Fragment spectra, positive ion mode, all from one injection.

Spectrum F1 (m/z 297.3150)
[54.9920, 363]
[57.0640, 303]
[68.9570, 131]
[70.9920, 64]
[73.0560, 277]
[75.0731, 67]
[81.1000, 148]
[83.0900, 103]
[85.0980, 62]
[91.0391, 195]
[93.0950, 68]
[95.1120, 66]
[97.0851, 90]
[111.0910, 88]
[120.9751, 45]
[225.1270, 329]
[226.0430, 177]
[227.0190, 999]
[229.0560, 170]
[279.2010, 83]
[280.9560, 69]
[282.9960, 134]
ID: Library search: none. No formula scored well. RT 54.8 min.

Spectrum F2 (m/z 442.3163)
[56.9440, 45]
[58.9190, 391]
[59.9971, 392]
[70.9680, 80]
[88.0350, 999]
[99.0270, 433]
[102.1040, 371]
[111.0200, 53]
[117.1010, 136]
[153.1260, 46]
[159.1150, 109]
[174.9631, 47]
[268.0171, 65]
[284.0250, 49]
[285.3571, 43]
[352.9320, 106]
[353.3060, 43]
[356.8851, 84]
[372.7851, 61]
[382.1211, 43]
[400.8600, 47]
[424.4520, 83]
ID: Tentative composition C24H44NO6+. Some main peaks are unassigned, so the spectrum may be mixed. RT 54.8 min.

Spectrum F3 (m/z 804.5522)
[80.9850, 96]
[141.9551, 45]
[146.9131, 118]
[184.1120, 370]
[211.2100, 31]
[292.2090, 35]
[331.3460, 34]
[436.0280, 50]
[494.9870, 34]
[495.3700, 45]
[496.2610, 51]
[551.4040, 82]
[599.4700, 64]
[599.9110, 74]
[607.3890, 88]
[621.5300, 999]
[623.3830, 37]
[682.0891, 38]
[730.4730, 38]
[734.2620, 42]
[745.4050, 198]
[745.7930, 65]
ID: Tentative composition C44H80NNaO8P+. A better scan would help confirm this. RT 54.8 min.

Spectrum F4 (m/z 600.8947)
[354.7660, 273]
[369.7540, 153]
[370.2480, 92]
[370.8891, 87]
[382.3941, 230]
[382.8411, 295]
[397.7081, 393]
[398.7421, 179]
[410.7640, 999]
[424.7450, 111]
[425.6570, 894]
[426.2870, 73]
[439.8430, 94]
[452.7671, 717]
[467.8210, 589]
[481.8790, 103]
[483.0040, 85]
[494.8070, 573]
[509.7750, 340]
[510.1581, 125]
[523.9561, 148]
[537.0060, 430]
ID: Likely inorganic or metal-containing ion. Estimated probability 0.65. RT 54.8 min.

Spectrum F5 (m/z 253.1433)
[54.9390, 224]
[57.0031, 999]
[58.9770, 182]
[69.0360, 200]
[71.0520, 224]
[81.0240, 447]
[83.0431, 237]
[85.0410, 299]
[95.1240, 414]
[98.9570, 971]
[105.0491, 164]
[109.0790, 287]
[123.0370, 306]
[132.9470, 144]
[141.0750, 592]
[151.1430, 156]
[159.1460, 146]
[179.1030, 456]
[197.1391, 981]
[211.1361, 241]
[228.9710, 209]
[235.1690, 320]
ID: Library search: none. No formula scored well. RT 54.9 min.

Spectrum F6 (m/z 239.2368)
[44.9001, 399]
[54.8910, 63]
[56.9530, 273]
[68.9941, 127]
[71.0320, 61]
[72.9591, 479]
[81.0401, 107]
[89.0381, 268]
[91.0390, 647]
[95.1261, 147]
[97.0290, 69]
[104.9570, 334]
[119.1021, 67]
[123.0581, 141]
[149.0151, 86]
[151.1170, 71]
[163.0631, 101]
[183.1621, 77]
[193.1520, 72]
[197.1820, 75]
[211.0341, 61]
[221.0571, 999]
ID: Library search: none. No formula scored well. RT 54.9 min.

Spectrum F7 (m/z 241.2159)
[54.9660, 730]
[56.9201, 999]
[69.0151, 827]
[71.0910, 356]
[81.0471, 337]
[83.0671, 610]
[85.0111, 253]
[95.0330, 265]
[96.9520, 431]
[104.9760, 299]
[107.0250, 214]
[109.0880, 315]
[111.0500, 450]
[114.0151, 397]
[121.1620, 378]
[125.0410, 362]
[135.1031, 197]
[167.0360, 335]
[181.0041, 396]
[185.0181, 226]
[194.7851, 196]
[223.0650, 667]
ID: Tentative composition C15H29O2+. A better scan would help confirm this. Some main peaks are unassigned, so the spectrum may be mixed. RT 54.9 min.

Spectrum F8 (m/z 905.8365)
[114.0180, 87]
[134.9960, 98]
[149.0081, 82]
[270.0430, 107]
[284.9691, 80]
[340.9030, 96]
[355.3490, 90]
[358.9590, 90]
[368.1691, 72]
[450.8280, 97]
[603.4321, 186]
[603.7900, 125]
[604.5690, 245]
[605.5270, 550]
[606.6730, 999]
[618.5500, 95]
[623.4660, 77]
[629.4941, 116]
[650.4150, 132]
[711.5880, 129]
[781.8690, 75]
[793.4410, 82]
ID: Tentative composition C57H110NO6+. What was isolated is the M+1 isotope of that ion. RT 54.9 min.

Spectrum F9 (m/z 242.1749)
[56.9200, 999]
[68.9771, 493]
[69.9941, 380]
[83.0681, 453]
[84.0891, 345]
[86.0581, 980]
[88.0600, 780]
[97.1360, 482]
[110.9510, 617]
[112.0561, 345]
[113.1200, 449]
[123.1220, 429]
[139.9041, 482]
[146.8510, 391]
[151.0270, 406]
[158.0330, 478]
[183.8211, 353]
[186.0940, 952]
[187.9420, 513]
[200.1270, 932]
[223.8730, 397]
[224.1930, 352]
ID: Tentative composition C13H24NO3+. RT 54.9 min.

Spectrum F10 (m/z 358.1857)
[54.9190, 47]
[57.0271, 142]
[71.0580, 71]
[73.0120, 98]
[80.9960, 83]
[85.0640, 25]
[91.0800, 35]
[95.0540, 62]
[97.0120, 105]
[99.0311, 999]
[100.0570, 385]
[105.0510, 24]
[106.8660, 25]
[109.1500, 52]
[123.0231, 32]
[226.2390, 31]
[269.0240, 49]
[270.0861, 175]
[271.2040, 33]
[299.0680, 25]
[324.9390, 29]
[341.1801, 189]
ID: Tentative composition C17H28NO7+. A better scan would help confirm this. Estimated probability 0.80. RT 55.0 min.
Annotated peaks: 80.9960 = C4HO2+ | 97.0120 = CH5O5+

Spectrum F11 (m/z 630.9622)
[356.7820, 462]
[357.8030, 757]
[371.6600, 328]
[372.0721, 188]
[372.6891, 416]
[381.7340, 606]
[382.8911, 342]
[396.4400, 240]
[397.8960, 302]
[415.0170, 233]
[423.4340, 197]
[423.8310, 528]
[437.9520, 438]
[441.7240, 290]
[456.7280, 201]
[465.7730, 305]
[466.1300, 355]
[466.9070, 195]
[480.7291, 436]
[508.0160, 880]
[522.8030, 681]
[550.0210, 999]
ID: Likely inorganic or metal-containing ion. Estimated probability 0.65. RT 55.0 min.

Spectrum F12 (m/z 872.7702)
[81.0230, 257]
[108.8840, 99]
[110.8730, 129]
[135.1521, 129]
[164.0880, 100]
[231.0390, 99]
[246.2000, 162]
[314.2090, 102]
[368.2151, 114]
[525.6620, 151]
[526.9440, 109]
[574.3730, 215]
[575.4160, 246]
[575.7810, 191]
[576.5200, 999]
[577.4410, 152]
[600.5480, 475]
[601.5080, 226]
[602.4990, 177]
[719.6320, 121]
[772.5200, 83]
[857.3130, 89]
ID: The ion is C55H102NO6+. RT 55.0 min.

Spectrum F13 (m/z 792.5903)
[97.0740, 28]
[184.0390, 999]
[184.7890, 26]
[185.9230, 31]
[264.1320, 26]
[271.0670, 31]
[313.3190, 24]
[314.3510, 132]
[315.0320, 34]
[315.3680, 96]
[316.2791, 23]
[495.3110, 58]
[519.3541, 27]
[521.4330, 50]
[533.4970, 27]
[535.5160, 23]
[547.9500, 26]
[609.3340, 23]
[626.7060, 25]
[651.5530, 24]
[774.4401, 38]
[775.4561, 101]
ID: Tentative composition C46H83NO7P+. Class: Glycerophospholipids. Estimated probability 0.78. RT 55.0 min.
Annotated peaks: 184.0390 = C11H6NO2+

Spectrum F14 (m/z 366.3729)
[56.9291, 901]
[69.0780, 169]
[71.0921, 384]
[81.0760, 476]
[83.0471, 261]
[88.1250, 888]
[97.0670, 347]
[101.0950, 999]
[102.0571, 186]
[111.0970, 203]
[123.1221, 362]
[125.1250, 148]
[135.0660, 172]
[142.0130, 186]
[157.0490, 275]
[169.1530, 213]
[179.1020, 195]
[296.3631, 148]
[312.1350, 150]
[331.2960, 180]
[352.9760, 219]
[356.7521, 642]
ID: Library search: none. No formula scored well. RT 55.0 min.

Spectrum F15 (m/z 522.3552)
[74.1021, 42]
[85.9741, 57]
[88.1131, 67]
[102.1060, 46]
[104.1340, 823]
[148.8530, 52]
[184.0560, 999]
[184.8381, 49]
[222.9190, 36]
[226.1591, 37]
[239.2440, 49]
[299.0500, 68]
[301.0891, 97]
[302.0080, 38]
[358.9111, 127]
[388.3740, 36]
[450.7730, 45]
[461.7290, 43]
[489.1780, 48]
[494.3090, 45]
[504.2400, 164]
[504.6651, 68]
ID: Tentative composition C26H53NO7P+. A better scan would help confirm this. RT 55.0 min.

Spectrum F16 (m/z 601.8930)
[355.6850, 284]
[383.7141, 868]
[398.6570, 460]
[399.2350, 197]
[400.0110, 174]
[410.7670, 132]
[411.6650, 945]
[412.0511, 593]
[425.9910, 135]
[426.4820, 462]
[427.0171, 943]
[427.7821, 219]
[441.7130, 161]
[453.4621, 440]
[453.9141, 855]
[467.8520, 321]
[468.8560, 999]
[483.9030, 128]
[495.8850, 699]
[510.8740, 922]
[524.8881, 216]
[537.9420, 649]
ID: Likely inorganic or metal-containing ion. Estimated probability 0.65. RT 55.0 min.

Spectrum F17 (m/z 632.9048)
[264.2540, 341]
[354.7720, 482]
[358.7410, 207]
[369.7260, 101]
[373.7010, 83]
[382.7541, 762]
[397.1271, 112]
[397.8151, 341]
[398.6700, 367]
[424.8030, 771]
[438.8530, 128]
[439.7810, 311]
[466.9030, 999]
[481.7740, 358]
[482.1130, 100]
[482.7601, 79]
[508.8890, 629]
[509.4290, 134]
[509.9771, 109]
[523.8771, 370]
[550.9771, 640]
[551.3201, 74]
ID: Likely inorganic or metal-containing ion. Estimated probability 0.65. RT 55.0 min.

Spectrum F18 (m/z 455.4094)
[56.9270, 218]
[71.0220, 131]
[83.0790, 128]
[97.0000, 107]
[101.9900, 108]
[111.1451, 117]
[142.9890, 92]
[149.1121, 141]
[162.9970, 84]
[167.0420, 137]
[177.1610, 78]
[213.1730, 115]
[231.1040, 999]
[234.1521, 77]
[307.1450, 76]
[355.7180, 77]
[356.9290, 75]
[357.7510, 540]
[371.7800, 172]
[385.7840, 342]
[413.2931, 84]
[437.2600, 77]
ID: Tentative composition C28H55O4+. Another ion of the same compound would help confirm this. Some main peaks are unassigned, so the spectrum may be mixed. RT 55.0 min.

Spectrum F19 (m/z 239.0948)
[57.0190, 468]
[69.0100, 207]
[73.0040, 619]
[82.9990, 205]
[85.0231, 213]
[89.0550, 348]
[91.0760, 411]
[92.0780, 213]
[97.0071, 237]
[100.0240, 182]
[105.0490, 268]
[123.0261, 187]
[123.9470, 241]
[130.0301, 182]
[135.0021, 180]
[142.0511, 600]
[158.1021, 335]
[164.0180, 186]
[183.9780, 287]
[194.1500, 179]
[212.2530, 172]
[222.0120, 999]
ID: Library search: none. No formula scored well. RT 55.1 min.

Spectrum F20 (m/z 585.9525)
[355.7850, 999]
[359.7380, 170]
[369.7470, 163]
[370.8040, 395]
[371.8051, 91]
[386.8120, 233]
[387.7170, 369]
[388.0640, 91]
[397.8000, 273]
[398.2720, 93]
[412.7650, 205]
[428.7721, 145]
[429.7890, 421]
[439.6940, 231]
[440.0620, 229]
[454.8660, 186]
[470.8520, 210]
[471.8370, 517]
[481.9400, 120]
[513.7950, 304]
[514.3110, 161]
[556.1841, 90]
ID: Likely inorganic or metal-containing ion. Estimated probability 0.65. RT 55.1 min.

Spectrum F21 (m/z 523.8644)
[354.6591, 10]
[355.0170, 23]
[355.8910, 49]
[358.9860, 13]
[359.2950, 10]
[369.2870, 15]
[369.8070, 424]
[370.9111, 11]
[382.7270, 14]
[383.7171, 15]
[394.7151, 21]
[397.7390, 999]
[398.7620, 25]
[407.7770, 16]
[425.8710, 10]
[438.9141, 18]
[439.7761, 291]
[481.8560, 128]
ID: Likely inorganic or metal-containing ion. Estimated probability 0.65. RT 55.1 min.

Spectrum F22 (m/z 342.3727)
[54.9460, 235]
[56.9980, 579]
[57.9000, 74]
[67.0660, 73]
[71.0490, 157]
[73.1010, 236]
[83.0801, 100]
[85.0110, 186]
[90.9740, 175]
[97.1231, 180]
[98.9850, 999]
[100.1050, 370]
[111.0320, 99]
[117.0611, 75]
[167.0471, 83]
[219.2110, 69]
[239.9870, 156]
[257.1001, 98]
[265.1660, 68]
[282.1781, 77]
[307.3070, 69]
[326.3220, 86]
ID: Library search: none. No formula scored well. RT 55.1 min.

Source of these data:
Organism or sample type: Homo sapiens
Mass spectrometer: Orbitrap Eclipse
Preparation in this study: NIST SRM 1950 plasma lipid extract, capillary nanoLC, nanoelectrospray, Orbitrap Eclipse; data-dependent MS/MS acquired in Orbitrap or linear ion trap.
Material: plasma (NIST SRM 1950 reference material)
Method: MS/MS in quadrupole linear ion trap
Project: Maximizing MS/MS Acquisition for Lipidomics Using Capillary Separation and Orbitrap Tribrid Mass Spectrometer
